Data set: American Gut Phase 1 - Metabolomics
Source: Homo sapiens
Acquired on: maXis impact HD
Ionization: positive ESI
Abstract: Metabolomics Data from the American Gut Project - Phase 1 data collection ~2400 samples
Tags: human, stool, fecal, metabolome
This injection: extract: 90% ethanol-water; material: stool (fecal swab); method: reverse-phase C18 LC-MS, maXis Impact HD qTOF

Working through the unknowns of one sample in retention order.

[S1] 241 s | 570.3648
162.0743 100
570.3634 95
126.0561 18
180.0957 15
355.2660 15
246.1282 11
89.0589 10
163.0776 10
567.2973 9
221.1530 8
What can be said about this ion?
Low-mass fragments fit 89.0589 C4H9O2+. Formula: undetermined. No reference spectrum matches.

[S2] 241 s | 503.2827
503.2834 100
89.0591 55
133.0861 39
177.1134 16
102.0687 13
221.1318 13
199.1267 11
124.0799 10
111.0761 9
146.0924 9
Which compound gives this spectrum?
Tentative composition C23H44NaO10+. This ion alone may not settle the call. (p = 0.71).
Peak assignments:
  89.0591 C4H9O2+
  133.0861 C6H13O3+
  221.1318 C17H17+
  503.2834 precursor

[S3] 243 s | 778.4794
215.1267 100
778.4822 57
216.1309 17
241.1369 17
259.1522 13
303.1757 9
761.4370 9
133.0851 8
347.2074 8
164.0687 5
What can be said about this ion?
Likely formula C35H68O17 ([M+NH4]+, ion C35H72NO17+). A better scan would help confirm this. (p = 0.91).
Candidates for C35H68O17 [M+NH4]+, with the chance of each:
  O=C(O)CCCCCCCC(=O)OCCOCCOCCOCCOCCOCCOCCOCCOCCOCCOCCOCCOCCO (in silico) 18%
  something else 82%
Peak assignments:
  133.0851 C6H13O3+
  215.1267 C11H19O4+
  259.1522 C13H23O5+
  303.1757 C22H23O+
  347.2074 C17H31O7+
  778.4822 precursor

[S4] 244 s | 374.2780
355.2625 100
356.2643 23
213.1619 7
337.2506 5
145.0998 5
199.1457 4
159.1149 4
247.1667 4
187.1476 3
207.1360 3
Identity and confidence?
Tentative formulas, best first: C22H36N3O2+ (68% of fragment height). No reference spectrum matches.

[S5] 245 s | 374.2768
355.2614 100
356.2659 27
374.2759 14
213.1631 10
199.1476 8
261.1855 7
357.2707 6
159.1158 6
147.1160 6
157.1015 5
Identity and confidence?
Low-mass fragments fit 157.1015 C12H13+. Tentative formulas, best first: C20H37N3NaO2+ (79% of fragment height). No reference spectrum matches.

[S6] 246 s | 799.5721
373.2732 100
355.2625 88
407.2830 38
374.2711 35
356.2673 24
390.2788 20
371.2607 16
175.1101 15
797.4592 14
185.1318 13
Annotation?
Tentative composition C48H79O9+. This ion alone may not settle the call.

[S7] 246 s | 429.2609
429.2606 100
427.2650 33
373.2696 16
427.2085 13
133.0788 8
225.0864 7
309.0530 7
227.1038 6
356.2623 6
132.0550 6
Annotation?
The ion is C24H38NaO5+. This ion alone may not settle the call.

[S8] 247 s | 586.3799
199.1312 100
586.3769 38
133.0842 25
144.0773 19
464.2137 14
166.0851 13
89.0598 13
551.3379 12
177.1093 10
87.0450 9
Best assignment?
Likely formula C27H52O12 ([M+NH4]+, ion C27H56NO12+). A better scan would help confirm this. (p = 0.75).
Peak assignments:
  87.0450 C4H7O2+
  89.0598 C4H9O2+
  166.0851 C9H12NO2+
  199.1312 C11H19O3+
  551.3379 C27H51O11+
  586.3769 precursor

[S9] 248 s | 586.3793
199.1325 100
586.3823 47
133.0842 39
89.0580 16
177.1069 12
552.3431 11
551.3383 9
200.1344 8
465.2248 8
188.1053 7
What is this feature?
Likely formula C27H52O12 ([M+NH4]+, ion C27H56NO12+). A better scan would help confirm this. (p = 0.75).
Peak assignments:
  188.1053 C12H14NO+
  199.1325 C11H19O3+
  551.3383 C27H51O11+
  586.3823 precursor

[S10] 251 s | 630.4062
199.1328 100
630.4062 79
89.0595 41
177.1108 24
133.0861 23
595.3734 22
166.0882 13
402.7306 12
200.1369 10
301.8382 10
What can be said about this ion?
Likely formula C29H56O13 ([M+NH4]+, ion C29H60NO13+). A better scan would help confirm this. (p = 0.78).
Peak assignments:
  89.0595 C4H9O2+
  133.0861 C6H13O3+
  177.1108 C8H17O4+
  199.1328 C11H19O3+
  630.4062 precursor

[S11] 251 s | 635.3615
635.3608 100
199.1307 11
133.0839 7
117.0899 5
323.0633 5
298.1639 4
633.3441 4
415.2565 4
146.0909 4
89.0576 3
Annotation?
Tentative composition C29H56NaO13+. This ion alone may not settle the call.

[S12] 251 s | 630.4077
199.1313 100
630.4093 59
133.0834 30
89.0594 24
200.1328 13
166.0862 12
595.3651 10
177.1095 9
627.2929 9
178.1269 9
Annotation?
Likely formula C29H56O13 ([M+NH4]+, ion C29H60NO13+). A better scan would help confirm this. (p = 0.78).
Peak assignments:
  89.0594 C4H9O2+
  166.0862 C9H12NO2+
  199.1313 C11H19O3+
  595.3651 C29H55O12+
  630.4093 precursor

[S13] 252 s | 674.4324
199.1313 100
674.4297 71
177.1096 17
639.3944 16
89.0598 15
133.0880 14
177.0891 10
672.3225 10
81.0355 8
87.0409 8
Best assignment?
Likely formula C31H60O14 ([M+NH4]+, ion C31H64NO14+). A better scan would help confirm this. (p = 0.71).
Peak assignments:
  89.0598 C4H9O2+
  199.1313 C11H19O3+
  639.3944 C31H59O13+
  674.4297 precursor

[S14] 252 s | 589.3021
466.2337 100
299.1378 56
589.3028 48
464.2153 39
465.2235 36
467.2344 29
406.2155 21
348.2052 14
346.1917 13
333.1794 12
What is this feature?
Likely formula C33H40N4O6 ([M+H]+, ion C33H41N4O6+). Class: Tetrapyrroles and derivatives. (p = 0.80).
Candidates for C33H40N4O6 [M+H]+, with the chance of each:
  CC=C1C(=CC2=NC(=Cc3[nH]c(CC4NC(=O)C(CC)=C4C)c(C)c3CCC(=O)O)C(CCC(=O)O)=C2C)NC(=O)C1C (in silico) 13%
  something else 87%
Peak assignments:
  299.1378 C17H19N2O3+
  333.1794 C18H25N2O4+
  346.1917 C22H24N3O+
  348.2052 C22H26N3O+
  406.2155 C29H28NO+
  464.2153 C26H30N3O5+
  465.2235 C28H33O6+
  589.3028 precursor

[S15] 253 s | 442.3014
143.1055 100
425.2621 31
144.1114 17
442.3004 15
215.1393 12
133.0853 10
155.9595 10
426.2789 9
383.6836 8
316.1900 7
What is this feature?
Tentatively CCCCCC(=O)OCCOCCOCCOCCOCCOCCOCCO (C20H40O9, [M+NH4]+). A better scan would help confirm this. (p = 0.69).
Candidates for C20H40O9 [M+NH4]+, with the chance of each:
  CCCCCC(=O)OCCOCCOCCOCCOCCOCCOCCO 69%
  something else 31%
Peak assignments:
  133.0853 C6H13O3+
  143.1055 C8H15O2+
  442.3004 precursor

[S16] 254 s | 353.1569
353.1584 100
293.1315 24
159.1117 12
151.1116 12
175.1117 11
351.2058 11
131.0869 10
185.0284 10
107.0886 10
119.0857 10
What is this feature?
The ion is C16H26NaO7+. A better scan would help confirm this.

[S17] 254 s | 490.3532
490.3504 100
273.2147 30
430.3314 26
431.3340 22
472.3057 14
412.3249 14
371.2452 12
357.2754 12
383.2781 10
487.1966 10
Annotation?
Tentative composition C29H48NO5+.

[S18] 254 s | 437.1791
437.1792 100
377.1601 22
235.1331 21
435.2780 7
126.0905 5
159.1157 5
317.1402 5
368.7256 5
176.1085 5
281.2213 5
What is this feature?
The ion is C20H30NaO9+. A better scan would help confirm this.

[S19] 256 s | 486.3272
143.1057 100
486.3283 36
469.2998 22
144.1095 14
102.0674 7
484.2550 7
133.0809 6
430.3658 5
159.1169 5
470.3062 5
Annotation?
Tentative composition C22H48NO10+. This ion alone may not settle the call. (p = 0.79).
Peak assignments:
  143.1057 C8H15O2+
  159.1169 C12H15+
  469.2998 C22H45O10+
  486.3283 precursor

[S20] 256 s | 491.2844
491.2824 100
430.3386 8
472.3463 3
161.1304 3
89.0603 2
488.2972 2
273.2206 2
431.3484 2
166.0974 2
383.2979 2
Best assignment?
The ion is C22H44NaO10+. This ion alone may not settle the call.

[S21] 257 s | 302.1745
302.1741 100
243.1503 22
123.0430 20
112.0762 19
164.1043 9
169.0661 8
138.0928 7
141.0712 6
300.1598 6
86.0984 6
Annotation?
The ion is C18H24NO3+. A better scan would help confirm this.

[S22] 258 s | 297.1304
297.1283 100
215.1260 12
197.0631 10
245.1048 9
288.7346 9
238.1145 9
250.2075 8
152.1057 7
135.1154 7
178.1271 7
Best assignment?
Tentative composition C13H22NaO6+. A better scan would help confirm this.

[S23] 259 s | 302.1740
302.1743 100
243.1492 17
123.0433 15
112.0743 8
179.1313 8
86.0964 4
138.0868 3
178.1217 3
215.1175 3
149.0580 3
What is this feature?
The ion is C18H24NO3+. A better scan would help confirm this.

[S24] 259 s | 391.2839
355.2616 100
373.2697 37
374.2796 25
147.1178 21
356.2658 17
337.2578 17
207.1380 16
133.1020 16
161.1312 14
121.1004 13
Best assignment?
[M+H-H2O]+ of C24H40O5; probably cholic acid, CC(CCC(=O)O)C1CCC2C3C(O)CC4CC(O)CCC4(C)C3CC(O)C12C or a near isomer. Class: Steroids and steroid derivatives. (p = 0.82).
Candidates, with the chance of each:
  7alpha-hydroxy-3-oxo-5beta-cholan-24-oate, CC(CCC(=O)O)C1CCC2C3C(O)CC4CC(=O)CCC4(C)C3CCC12C as [M+H]+ 16%
  CC(CCC(=O)O)C1CCC2C3C(O)CC4CC(O)CCC4(C)C3C(O)CC12C as [M+H-H2O]+ 9%
  cholic acid, CC(CCC(=O)O)C1CCC2C3C(O)CC4CC(O)CCC4(C)C3CC(O)C12C as [M+H-H2O]+ 7%
  3beta-Hydroxy-11-oxo-5beta-cholan-24-oic Acid, CC(CCC(=O)O)C1CCC2C3CCC4CC(O)CCC4(C)C3C(=O)CC12C as [M+H]+ 6%
  3a,7a,14a-(OH)3-5b-cholanic acid, CC(CCC(=O)O)C1CCC2(O)C3C(O)CC4CC(O)CCC4(C)C3CCC12C as [M+H-H2O]+ 6%
  something else 56%
Peak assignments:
  121.1004 C9H13+
  133.1020 C10H13+
  147.1178 C11H15+
  161.1312 C12H17+
  207.1380 C13H19O2+
  355.2616 C24H35O2+
  374.2796 C24H38O3+•

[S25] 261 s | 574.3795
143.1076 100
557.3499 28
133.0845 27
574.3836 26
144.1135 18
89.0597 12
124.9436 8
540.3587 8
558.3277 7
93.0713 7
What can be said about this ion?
Tentative composition C26H56NO12+. (p = 0.85).
Peak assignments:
  89.0597 C4H9O2+
  133.0845 C6H13O3+
  143.1076 C8H15O2+
  557.3499 C26H53O12+
  574.3836 precursor

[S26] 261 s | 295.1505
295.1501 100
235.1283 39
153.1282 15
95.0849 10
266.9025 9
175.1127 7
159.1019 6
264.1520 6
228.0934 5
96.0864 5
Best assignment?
Likely formula C14H24O5 ([M+Na]+, ion C14H24NaO5+). A better scan would help confirm this. (p = 0.78).
Candidates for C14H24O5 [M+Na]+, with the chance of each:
  CC(=O)OC1CC(C(C)(C)O)C(OC(C)=O)CC1C 15%
  CCCC1(CC)OC(OC(C)=O)C(OC(C)=O)C1C 3%
  something else 82%
Peak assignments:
  95.0849 C7H11+
  153.1282 C10H17O+
  159.1019 C8H15O3+
  175.1127 C12H15O+
  235.1283 C12H20NaO3+
  295.1501 precursor

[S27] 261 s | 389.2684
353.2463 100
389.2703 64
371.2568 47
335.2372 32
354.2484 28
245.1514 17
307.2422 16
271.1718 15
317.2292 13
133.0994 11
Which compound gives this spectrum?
The ion is C24H37O4+. Class: Steroids and steroid derivatives. A better scan would help confirm this. (p = 0.98).
Candidates, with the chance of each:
  3,12-Diketocholanic acid, CC(CCC(=O)O)C1CCC2C3CCC4CC(=O)CCC4(C)C3CC(=O)C12C as [M+H]+ 30%
  1beta-Hydroxycholic acid, CC(CCC(=O)O)C1CCC2C3C(O)CC4CC(O)CC(O)C4(C)C3CC(O)C12C as [M+H-2H2O]+ 8%
  9(11),(5beta)-Cholenic acid-3alpha-ol-12-one, CC(CCC(=O)O)C1CCC2C3CCC4CC(O)CCC4(C)C3=CC(=O)C12C as [M+H]+ 6%
  something else 56%
Peak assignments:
  245.1514 C16H21O2+
  307.2422 C23H31+
  335.2372 C24H31O+
  353.2463 C24H33O2+
  371.2568 C24H35O3+
  389.2703 precursor

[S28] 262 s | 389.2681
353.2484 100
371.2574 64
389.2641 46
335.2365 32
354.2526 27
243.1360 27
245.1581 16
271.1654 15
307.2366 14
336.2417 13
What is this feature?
Tentatively 7-Ketodeoxycholic acid, CC(CCC(=O)O)C1CCC2C3C(=O)CC4CC(O)CCC4(C)C3CC(O)C12C (C24H38O5, [M+H-H2O]+). Class: Steroids and steroid derivatives. (p = 0.68).
Candidates, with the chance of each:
  7-Ketodeoxycholic acid, CC(CCC(=O)O)C1CCC2C3C(=O)CC4CC(O)CCC4(C)C3CC(O)C12C as [M+H-H2O]+ 68%
  CC(CCC(=O)O)C1CCC2C3=CCC4CC(O)CCC4(C)C3=CC(O)C21C as [M+H]+ 4%
  something else 28%
Peak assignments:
  243.1360 C16H19O2+
  335.2365 C24H31O+
  353.2484 C24H33O2+
  371.2574 C24H35O3+
  389.2641 precursor

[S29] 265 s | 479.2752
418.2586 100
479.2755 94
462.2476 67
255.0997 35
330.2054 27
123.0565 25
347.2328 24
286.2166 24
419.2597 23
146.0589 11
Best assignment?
Tentative composition C25H39N2O7+. (p = 0.71).
Peak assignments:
  146.0589 C9H8NO+
  255.0997 C16H15O3+
  286.2166 C19H28NO+
  330.2054 C20H28NO3+
  347.2328 C20H31N2O3+
  418.2586 C24H36NO5+
  462.2476 C25H36NO7+
  479.2755 precursor

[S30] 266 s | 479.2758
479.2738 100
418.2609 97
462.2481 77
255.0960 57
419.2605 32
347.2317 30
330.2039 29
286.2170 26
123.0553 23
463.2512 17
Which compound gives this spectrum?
Tentative composition C25H39N2O7+. (p = 0.71).
Peak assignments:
  123.0553 C6H7N2O+
  255.0960 C11H15N2O5+
  286.2170 C19H28NO+
  330.2039 C20H28NO3+
  347.2317 C20H31N2O3+
  418.2609 C24H36NO5+
  462.2481 C25H36NO7+
  479.2738 precursor
